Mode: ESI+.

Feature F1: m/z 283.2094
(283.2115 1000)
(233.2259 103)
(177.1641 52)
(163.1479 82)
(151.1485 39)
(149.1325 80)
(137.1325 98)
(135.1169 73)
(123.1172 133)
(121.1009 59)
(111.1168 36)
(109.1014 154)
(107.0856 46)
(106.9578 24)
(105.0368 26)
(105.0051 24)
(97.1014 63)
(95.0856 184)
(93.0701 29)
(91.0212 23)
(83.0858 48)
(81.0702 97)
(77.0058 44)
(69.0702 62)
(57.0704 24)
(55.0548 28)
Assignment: By mass alone: 163.1479 C12H19+, 151.1485 C11H19+, 149.1325 C11H17+, 137.1325 C10H17+, 135.1169 C10H15+, 123.1172 C9H15+, 121.1009 C9H13+, 111.1168 C8H15+, 109.1014 C8H13+, 107.0856 C8H11+, 97.1014 C7H13+, 95.0856 C7H11+, 93.0701 C7H9+, 83.0858 C6H11+, 81.0702 C6H9+, 69.0702 C5H9+. Candidate ion formulas, none certain: C17H31OS+ 0.24. It comes off at 396 s.

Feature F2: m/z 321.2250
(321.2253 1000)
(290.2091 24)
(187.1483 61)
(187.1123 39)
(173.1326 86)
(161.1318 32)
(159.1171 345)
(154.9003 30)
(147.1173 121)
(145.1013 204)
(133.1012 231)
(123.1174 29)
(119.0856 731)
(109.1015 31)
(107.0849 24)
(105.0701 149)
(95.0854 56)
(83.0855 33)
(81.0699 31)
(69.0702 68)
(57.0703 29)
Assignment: Candidate ion formulas, none certain: C20H33OS+ 0.87. Under C20H33OS+: assigned ions: 187.1483 C14H19+, 187.1123 C13H15O+, 173.1326 C13H17+, 161.1318 C12H17+, 159.1171 C12H15+, 147.1173 C11H15+, 145.1013 C11H13+, 133.1012 C10H13+, 119.0856 C9H11+, 109.1015 C8H13+, 105.0701 C8H9+, 95.0854 C7H11+, 83.0855 C6H11+, 81.0699 C6H9+, 69.0702 C5H9+. It comes off at 399 s.

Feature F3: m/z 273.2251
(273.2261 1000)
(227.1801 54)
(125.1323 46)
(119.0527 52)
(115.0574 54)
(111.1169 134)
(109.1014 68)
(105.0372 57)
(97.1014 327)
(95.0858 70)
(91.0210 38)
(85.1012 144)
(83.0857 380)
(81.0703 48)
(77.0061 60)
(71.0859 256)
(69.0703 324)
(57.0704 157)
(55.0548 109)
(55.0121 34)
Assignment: By mass alone: 125.1323 C9H17+, 111.1169 C8H15+, 97.1014 C7H13+, 85.1012 C6H13+, 83.0857 C6H11+, 71.0859 C5H11+, 69.0703 C5H9+, 57.0704 C4H9+. Candidate ion formulas, none certain: C16H33OS+ 0.33. It comes off at 401 s.

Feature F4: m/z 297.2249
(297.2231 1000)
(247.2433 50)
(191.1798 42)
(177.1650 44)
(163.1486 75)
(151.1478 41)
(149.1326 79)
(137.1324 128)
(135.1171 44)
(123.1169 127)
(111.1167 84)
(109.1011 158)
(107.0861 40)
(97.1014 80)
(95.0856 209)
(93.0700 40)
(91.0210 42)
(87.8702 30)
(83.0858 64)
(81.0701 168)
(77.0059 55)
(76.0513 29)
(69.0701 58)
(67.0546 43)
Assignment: By mass alone: 163.1486 C12H19+, 151.1478 C11H19+, 149.1326 C11H17+, 137.1324 C10H17+, 135.1171 C10H15+, 123.1169 C9H15+, 111.1167 C8H15+, 109.1011 C8H13+, 107.0861 C8H11+, 97.1014 C7H13+, 95.0856 C7H11+, 93.0700 C7H9+, 83.0858 C6H11+, 81.0701 C6H9+, 69.0701 C5H9+, 67.0546 C5H7+. Candidate ion formulas, none certain: C18H33OS+ 0.29. It comes off at 415 s.

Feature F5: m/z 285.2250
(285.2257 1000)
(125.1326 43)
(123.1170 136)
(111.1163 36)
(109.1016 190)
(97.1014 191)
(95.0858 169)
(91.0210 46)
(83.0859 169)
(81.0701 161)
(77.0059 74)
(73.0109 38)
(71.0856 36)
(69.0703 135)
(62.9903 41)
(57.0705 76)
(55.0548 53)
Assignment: By mass alone: 125.1326 C9H17+, 123.1170 C9H15+, 109.1016 C8H13+, 97.1014 C7H13+, 95.0858 C7H11+, 83.0859 C6H11+, 81.0701 C6H9+, 71.0856 C5H11+, 69.0703 C5H9+. Candidate ion formulas, none certain: C17H33OS+ 0.39. It comes off at 419 s.

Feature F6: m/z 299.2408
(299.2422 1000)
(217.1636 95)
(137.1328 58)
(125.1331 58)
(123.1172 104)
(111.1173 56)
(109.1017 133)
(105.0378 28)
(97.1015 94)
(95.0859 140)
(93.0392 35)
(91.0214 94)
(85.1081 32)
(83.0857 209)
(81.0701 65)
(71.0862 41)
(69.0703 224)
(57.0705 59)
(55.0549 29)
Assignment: By mass alone: 137.1328 C10H17+, 123.1172 C9H15+, 111.1173 C8H15+, 109.1017 C8H13+, 97.1015 C7H13+, 95.0859 C7H11+, 83.0857 C6H11+, 81.0701 C6H9+, 69.0703 C5H9+. Candidate ion formulas, none certain: C18H35OS+ 0.24. It comes off at 420 s.

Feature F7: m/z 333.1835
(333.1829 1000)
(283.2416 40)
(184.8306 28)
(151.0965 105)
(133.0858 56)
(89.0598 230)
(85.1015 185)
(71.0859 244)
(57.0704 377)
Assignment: By mass alone: 151.0965 C6H15O4+, 133.0858 C6H13O3+, 89.0598 C4H9O2+, 85.1015 C6H13+, 71.0859 C5H11+, 57.0704 C4H9+. Commonly read as 89.0598 (polyethylene glycol unit), though other structures fit. It comes off at 423 s.

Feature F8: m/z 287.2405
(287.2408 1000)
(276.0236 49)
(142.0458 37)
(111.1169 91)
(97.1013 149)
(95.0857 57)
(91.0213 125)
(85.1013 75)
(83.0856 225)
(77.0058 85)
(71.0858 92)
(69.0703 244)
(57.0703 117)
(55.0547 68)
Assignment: By mass alone: 111.1169 C8H15+, 97.1013 C7H13+, 85.1013 C6H13+, 83.0856 C6H11+, 71.0858 C5H11+, 69.0703 C5H9+, 57.0703 C4H9+, 55.0547 C4H7+. Candidate ion formulas, none certain: C17H35OS+ 0.48. It comes off at 442 s.

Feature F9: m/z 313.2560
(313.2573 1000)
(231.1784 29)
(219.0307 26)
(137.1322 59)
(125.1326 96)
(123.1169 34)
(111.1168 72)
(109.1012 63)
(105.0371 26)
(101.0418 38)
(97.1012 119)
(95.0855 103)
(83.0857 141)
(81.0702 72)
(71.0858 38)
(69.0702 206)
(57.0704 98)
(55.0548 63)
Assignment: Candidate ion formulas, none certain: C19H37OS+ 0.51. Under C19H37OS+: fragments: 231.1784 C13H27OS+, 137.1322 C10H17+, 125.1326 C9H17+, 123.1169 C9H15+, 111.1168 C8H15+, 109.1012 C8H13+, 105.0371 C4H9OS+, 101.0418 C5H9S+, 97.1012 C7H13+, 95.0855 C7H11+, 83.0857 C6H11+, 81.0702 C6H9+, 71.0858 C5H11+, 69.0702 C5H9+, 57.0704 C4H9+, 55.0548 C4H7+. It comes off at 444 s.

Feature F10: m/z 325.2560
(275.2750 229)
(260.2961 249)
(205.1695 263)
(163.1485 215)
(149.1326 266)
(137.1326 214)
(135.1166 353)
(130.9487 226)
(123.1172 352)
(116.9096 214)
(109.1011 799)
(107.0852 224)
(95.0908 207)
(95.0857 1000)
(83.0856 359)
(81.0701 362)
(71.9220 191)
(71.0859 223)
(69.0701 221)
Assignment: By mass alone: 163.1485 C12H19+, 149.1326 C11H17+, 137.1326 C10H17+, 135.1166 C10H15+, 123.1172 C9H15+, 109.1011 C8H13+, 107.0852 C8H11+, 95.0857 C7H11+, 83.0856 C6H11+, 81.0701 C6H9+, 71.0859 C5H11+, 69.0701 C5H9+. Candidate ion formulas, none certain: C20H37OS+ 0.46. It comes off at 449 s.

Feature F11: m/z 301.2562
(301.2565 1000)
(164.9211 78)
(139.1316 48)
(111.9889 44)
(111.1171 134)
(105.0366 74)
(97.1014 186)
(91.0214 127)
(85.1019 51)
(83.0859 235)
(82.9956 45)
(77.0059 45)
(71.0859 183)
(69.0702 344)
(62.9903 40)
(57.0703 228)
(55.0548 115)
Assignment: By mass alone: 111.1171 C8H15+, 97.1014 C7H13+, 83.0859 C6H11+, 71.0859 C5H11+, 69.0702 C5H9+, 57.0703 C4H9+. Candidate ion formulas, none certain: C18H37OS+ 0.35. It comes off at 453 s.

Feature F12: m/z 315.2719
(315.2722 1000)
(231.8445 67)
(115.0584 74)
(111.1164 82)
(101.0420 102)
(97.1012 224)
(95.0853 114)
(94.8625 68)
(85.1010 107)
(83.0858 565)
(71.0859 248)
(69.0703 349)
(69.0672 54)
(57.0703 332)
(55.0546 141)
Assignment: By mass alone: 97.1012 C7H13+, 95.0853 C7H11+, 85.1010 C6H13+, 83.0858 C6H11+, 71.0859 C5H11+, 69.0703 C5H9+, 57.0703 C4H9+, 55.0546 C4H7+. Candidate ion formulas, none certain: C19H39OS+ 0.20. It comes off at 473 s.

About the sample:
Source given for the study: environmental samples
MS platform: Q Exactive
Method: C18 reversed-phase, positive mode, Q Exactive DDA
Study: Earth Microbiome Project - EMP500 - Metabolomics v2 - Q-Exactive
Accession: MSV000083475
